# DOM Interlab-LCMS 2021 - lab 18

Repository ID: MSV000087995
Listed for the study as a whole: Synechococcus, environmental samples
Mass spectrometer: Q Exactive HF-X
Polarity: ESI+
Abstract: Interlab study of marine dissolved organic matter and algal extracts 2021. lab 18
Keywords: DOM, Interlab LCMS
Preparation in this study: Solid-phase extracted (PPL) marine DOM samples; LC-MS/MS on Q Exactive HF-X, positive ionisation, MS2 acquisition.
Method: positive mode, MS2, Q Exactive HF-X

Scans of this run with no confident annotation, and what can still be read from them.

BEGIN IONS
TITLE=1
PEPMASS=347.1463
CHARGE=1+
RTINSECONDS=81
60.0452 2 C2H6NO+
69.0343 2 C4H5O+
84.0448 2 C4H6NO+
86.0607 2 C4H8NO+
98.0606 3 C5H8NO+
110.0604 3 C6H8NO+
111.0444 2 C6H7O2+
126.0552 4 C6H8NO2+
128.0707 4 C6H10NO2+
135.0442 2 C8H7O2+
138.0550 2 C7H8NO2+
152.0708 3 C8H10NO2+
168.0656 3 C8H10NO3+
186.1000 2
194.0813 4 C10H12NO3+
195.0654 3 C10H11O4+
211.1075 4 C10H15N2O3+
229.1185 3 C10H17N2O4+
255.0981 6 C11H15N2O5+
269.1134 3 C12H17N2O5+
270.1200 3 C9H20NO8+
271.1287 2 C12H19N2O5+
279.0979 2 C13H15N2O5+
282.0851 2 C12H14N2O6+•
288.1313 6 C12H20N2O6+•
289.1396 12 C12H21N2O6+
290.1231 3 C12H20NO7+
299.1233 2 C13H19N2O6+
313.1390 2
314.1106 5 C13H18N2O7+•
317.1348 2 C13H21N2O7+
329.1346 2 C14H21N2O7+
330.1661 2
331.1499 21
332.1201 4
347.1463 100 C14H23N2O8+ (precursor)
END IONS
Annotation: Ion C14H23N2O8+, likely [M+H]+ of C14H22N2O8; structure open.

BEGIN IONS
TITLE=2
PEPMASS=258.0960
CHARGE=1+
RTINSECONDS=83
84.0450 1 C4H6NO+
86.0606 1 C4H8NO+
94.0657 1 C6H8N+
97.0289 1 C5H5O2+
98.0605 1 C5H8NO+
111.0444 1 C6H7O2+
128.0708 1 C6H10NO2+
130.0864 1 C6H12NO2+
136.0755 1 C8H10NO+
150.0552 1 C8H8NO2+
152.0706 4 C8H10NO2+
154.0863 3 C8H12NO2+
157.0974 1
157.9029 1
160.0968 2 C7H14NO3+
168.0660 1 C8H10NO3+
180.0656 1 C9H10NO3+
182.0811 3 C9H12NO3+
183.0892 1 C9H13NO3+•
184.0845 1
184.0965 1 C9H14NO3+
186.0763 2 C8H12NO4+
199.1078 1
200.0919 2 C9H14NO4+
210.0761 2
212.0793 1
212.0920 1
213.0877 1
214.0703 1
214.1076 8
224.0918 2
242.1019 2
244.1059 4
256.1154 1
256.1533 1
258.0948 100 C9H17NNaO6+ (precursor)
END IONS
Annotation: Composition C9H17NNaO6+; not identified further. This ion alone may not settle the call.

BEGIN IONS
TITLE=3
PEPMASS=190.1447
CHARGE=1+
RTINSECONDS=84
58.0659 4
60.0452 3
69.0342 6 C4H5O+
71.0499 3
72.0451 2
74.0607 25 C3H8NO+
83.0498 3
84.0450 10 C4H6NO+
84.0815 2
85.0290 7 C4H5O2+
87.0446 4
88.0763 17 C4H10NO+
98.0605 6 C5H8NO+
99.0445 3
100.0761 3
102.0555 3
110.0605 2
111.0444 4
112.0762 3
113.0600 3
116.0709 46 C5H10NO2+
117.0742 3
118.0866 59 C5H12NO2+
121.9664 3
123.0443 6
128.0708 4
130.0866 3
132.1020 100 C6H14NO2+
133.1054 5
142.0866 2
149.0234 8
158.1176 5 C8H16NO2+
160.0969 12 C7H14NO3+
171.0232 7
172.0970 4
190.1439 34 C9H20NO3+ (precursor)
END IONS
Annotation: Ion C9H20NO3+, likely [M+H]+ of C9H19NO3; structure open.

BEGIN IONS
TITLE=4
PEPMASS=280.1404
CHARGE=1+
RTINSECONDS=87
57.0706 3
74.0607 2
84.0450 2
85.0290 4
87.0446 3
97.0290 3
110.0604 2
111.0444 3
126.0553 3
127.0392 4
144.0656 3
146.9739 3
149.0235 100 C8H5O3+
150.0268 9
152.0708 2
155.0339 4
158.9741 2
170.0812 2
182.0815 2
186.9687 3
187.0604 2
200.9846 14
212.0917 2
218.9953 3
230.1024 7 C10H16NO5+
246.9900 2
248.1129 12 C10H18NO6+
262.1292 7 C11H20NO6+
263.0435 5
263.1026 3
278.1380 7
278.1750 6
278.1957 3
280.1380 18 C11H22NO7+ (precursor)
END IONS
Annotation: Ion formula probably C11H22NO7+. This scan alone may not settle the call.

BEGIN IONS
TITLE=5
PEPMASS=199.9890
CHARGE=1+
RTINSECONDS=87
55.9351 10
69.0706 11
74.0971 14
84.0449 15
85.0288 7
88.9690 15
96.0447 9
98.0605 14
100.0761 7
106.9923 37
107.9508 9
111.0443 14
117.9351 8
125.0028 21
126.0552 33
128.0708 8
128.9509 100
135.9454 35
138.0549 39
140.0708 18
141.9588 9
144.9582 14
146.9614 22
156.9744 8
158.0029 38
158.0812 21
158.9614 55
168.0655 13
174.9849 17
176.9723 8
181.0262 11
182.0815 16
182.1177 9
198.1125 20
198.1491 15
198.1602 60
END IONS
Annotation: Probably not a sample metabolite as such: iron adduct ion, FeC5H8N2O3+. This scan alone may not settle the call.

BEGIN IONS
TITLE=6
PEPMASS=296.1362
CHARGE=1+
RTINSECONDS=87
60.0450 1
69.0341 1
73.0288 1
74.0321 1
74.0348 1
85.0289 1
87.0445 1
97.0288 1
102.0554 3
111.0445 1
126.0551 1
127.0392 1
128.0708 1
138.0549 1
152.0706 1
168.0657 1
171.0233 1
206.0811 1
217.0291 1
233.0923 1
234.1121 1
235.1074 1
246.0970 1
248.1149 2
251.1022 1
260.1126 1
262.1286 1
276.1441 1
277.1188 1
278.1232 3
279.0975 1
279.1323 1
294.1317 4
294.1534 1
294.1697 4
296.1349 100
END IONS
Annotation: By mass alone: 111.0445 C6H7O2+, 102.0554 C4H8NO2+, 97.0288 C5H5O2+, 87.0445 C4H7O2+, 85.0289 C4H5O2+, 73.0288 C3H5O2+, 69.0341 C4H5O+, 60.0450 C2H6NO+.

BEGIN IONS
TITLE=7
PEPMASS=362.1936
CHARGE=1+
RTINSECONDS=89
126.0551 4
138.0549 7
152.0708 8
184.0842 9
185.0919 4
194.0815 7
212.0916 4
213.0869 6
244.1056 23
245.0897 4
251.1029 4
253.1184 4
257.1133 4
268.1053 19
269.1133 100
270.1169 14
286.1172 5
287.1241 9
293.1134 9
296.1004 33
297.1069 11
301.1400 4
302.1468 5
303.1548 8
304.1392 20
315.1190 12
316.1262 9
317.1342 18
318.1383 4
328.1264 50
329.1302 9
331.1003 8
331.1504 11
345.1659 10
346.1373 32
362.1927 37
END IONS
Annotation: Probably not a sample metabolite as such: calcium adduct ion, CaC15H34N2O3S+.

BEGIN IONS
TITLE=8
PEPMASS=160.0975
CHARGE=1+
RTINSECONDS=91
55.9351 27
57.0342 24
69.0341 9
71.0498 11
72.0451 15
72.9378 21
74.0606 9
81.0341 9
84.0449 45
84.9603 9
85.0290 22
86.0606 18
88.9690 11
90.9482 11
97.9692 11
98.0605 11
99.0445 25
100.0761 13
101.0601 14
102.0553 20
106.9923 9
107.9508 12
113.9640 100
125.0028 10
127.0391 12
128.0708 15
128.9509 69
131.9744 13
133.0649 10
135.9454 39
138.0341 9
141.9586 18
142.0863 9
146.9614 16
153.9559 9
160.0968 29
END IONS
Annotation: Composition C7H14NO3+; not identified further. May be an in-source fragment. Much of the strong signal is not assigned to this ion.

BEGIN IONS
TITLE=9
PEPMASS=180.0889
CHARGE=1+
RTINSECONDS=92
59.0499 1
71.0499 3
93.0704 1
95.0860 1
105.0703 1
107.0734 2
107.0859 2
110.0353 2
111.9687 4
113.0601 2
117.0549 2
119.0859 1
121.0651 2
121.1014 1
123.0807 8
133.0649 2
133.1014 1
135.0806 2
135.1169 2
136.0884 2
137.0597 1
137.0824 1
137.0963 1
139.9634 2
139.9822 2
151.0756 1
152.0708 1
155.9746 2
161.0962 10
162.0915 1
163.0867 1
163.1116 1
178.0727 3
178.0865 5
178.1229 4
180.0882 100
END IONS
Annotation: Ion formula probably C7H10N5O+. The call may need more than this one scan.

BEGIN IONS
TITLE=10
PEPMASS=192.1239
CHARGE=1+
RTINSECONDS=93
59.0499 20 C3H7O+
65.0393 64 C5H5+
69.0342 13 C4H5O+
72.0451 11 C3H6NO+
72.0815 10 C4H10N+
74.0608 24 C3H8NO+
83.0498 14 C5H7O+
84.0450 100 C4H6NO+
85.0290 34 C4H5O2+
86.0606 11 C4H8NO+
87.0447 17 C4H7O2+
93.0340 48 C6H5O+
97.0289 12 C5H5O2+
98.0606 17 C5H8NO+
99.0001 11
99.0446 28 C5H7O2+
101.0602 21 C5H9O2+
102.0554 11 C4H8NO2+
111.0445 29 C6H7O2+
118.0866 13 C5H12NO2+
127.0393 10
128.0709 36 C6H10NO2+
129.0104 49
129.0548 33 C6H9O3+
131.0074 12
133.0649 11
142.0865 12 C7H12NO2+
143.0703 11 C7H11O3+
146.0814 13 C6H12NO3+
147.0481 18
147.0805 10
160.0969 88 C7H14NO3+
167.9773 12
190.1076 16
190.1226 12
192.1226 22 C8H18NO4+ (precursor)
END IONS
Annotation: Ion C8H18NO4+, likely [M+H]+ of C8H17NO4; structure open.
Structure candidates for C8H17NO4 [M+H]+, most likely first: 5-amino-4,6-dimethoxy-2-methyloxan-3-ol, COC1OC(C)C(O)C(OC)C1N 0.12; 4-amino-2-ethoxy-6-methyloxane-3,5-diol, CCOC1OC(C)C(O)C(N)C1O 0.07; 2-methoxy-6-methyl-4-(methylamino)oxane-3,5-diol, CNC1C(O)C(C)OC(OC)C1O (in silico) 0.07; 5-amino-2,3-dimethoxy-6-methyloxan-4-ol, COC1OC(C)C(N)C(O)C1OC 0.05; none of these 0.69

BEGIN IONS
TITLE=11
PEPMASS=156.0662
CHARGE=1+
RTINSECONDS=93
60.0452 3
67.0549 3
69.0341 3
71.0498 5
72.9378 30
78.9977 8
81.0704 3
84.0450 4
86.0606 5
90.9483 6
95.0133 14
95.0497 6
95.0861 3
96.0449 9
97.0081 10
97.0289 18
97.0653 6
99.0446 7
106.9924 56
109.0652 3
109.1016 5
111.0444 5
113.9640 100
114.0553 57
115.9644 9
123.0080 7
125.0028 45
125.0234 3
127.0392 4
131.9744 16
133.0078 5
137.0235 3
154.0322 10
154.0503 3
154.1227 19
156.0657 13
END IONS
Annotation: Composition C7H10NO3+; not identified further. This ion alone may not settle the call. Much of the strong signal is not assigned to this ion.

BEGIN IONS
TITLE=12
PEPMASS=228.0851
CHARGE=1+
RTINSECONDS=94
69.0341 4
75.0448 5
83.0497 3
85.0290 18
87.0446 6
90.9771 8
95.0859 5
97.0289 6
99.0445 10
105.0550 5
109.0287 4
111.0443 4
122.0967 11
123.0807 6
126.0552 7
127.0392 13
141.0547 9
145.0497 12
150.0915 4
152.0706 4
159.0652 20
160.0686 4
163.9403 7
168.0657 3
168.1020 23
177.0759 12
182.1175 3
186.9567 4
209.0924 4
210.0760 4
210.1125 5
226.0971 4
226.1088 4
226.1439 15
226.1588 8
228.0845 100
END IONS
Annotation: By mass alone: 122.0967 C8H12N+, 105.0550 C4H9O3+, 99.0445 C5H7O2+, 95.0859 C7H11+, 87.0446 C4H7O2+, 85.0290 C4H5O2+, 83.0497 C5H7O+, 75.0448 C3H7O2+, 69.0341 C4H5O+.

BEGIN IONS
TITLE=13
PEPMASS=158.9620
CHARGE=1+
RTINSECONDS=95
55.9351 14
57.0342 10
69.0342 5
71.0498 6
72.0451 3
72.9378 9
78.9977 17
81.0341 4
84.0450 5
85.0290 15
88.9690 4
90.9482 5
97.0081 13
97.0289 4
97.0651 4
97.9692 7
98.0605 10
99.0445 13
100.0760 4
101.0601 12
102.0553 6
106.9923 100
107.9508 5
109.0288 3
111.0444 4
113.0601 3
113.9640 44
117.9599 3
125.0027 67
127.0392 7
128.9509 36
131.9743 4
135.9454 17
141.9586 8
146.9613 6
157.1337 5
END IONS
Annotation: Reads as inorganic or metal-containing ion.

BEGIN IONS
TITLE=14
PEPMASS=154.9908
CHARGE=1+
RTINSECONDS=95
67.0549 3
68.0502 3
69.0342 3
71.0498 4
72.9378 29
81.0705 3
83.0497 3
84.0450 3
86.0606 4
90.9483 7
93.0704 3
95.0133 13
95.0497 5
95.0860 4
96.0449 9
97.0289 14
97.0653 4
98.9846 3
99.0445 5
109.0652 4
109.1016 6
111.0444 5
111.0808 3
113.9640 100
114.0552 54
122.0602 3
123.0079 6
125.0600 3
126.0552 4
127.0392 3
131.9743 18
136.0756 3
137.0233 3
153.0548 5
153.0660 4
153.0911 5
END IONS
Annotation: Probably not a sample metabolite as such: iron adduct ion, FeC4H7N2O+.

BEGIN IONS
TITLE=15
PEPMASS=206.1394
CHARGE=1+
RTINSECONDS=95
60.0451 6 C2H6NO+
61.0114 6
74.0608 11 C3H8NO+
75.0447 100 C3H7O2+
83.0497 12 C5H7O+
84.0450 10 C4H6NO+
84.0814 7 C5H10N+
87.0446 9 C4H7O2+
88.0763 11 C4H10NO+
97.0289 13 C5H5O2+
98.0605 30 C5H8NO+
101.0601 8 C5H9O2+
107.0131 11
111.0444 30 C6H7O2+
112.0760 27 C6H10NO+
113.0600 11 C6H9O2+
114.0553 37
114.0917 7 C6H12NO+
115.0393 27
115.0757 7 C6H11O2+
116.0709 15 C5H10NO2+
126.0552 23 C6H8NO2+
132.1021 8 C6H14NO2+
142.0864 26 C7H12NO2+
142.9895 25
143.0704 19 C7H11O3+
144.9866 7
149.0235 29
156.0656 78
163.9403 11
174.0762 21
174.1127 36 C8H16NO3+
184.9694 42
204.1231 8
204.1386 7
206.1380 93 C9H20NO4+ (precursor)
END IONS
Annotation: Ion C9H20NO4+, likely [M+H]+ of C9H19NO4; structure open.

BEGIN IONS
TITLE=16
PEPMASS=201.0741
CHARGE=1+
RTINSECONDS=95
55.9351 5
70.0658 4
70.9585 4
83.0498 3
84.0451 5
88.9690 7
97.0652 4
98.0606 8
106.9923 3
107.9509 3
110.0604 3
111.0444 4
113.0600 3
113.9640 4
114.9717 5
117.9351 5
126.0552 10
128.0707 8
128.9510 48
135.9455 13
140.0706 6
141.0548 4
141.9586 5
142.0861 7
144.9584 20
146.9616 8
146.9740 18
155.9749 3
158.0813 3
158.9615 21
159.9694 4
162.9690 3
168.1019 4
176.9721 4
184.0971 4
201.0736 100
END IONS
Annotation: Composition C7H14NaO5+; not identified further. This ion alone may not settle the call.
